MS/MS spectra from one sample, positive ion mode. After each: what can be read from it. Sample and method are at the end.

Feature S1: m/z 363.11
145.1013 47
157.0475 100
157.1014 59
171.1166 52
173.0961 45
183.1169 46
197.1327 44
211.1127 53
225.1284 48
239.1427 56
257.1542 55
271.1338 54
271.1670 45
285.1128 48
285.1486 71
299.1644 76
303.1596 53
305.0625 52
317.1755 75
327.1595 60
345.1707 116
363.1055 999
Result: Probably not a sample metabolite as such: calcium adduct ion, CaC15H24O6Na+. (p = 0.54). Eluted at 385 s.

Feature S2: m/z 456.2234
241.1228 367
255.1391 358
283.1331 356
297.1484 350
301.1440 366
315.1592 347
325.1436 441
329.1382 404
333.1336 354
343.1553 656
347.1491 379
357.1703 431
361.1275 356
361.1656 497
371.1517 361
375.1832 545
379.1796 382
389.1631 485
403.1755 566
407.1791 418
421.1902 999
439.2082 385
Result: Not annotated. Eluted at 386 s.

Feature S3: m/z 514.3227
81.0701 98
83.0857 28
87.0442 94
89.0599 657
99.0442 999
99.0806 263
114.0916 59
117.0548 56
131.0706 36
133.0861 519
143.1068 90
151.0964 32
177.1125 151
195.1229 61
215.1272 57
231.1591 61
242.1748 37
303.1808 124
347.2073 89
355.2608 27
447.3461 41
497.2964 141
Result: Fragments with one fitting formula: 143.1068 C8H15O2+, 133.0861 C6H13O3+, 117.0548 C5H9O3+, 114.0916 C6H12NO+, 99.0806 C6H11O+, 99.0442 C5H7O2+, 89.0599 C4H9O2+, 87.0442 C4H7O2+, 81.0701 C6H9+. Possible markers: 133.0861 (polyethylene glycol unit), 89.0599 (polyethylene glycol unit). Eluted at 389 s.

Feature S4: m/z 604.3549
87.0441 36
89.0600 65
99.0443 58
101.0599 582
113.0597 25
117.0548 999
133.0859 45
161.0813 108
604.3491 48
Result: Fragments with one fitting formula: 161.0813 C7H13O4+, 117.0548 C5H9O3+, 101.0599 C5H9O2+, 99.0443 C5H7O2+, 89.0600 C4H9O2+. Eluted at 389 s.

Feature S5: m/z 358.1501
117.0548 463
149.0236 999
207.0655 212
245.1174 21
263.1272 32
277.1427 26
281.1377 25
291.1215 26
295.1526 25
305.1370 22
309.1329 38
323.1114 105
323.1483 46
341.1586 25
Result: Fragments with one fitting formula: 117.0548 C5H9O3+. Eluted at 390 s.

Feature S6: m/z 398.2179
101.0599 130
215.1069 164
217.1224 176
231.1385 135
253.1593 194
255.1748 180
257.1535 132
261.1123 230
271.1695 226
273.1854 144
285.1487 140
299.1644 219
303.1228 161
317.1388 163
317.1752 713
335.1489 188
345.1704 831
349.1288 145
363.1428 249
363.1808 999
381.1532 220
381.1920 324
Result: Fragments with one fitting formula: 101.0599 C5H9O2+. Eluted at 391 s.

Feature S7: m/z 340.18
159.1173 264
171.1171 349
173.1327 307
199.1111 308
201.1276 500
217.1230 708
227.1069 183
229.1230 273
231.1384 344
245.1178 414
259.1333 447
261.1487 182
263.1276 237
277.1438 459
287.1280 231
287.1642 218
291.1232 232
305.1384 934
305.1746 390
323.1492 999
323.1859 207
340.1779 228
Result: Fragments with one fitting formula: 173.1327 C13H17+, 171.1171 C13H15+, 159.1173 C12H15+. Eluted at 395 s.

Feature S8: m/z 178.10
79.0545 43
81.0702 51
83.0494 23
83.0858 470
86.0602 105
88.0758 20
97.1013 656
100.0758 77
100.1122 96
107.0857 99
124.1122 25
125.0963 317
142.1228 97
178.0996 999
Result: Fragments with one fitting formula: 142.1228 C8H16NO+, 125.0963 C8H13O+, 107.0857 C8H11+, 100.1122 C6H14N+, 100.0758 C5H10NO+, 97.1013 C7H13+, 86.0602 C4H8NO+, 83.0858 C6H11+. Eluted at 396 s.

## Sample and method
Source given for the study: environmental samples
MS platform: Q Exactive
Study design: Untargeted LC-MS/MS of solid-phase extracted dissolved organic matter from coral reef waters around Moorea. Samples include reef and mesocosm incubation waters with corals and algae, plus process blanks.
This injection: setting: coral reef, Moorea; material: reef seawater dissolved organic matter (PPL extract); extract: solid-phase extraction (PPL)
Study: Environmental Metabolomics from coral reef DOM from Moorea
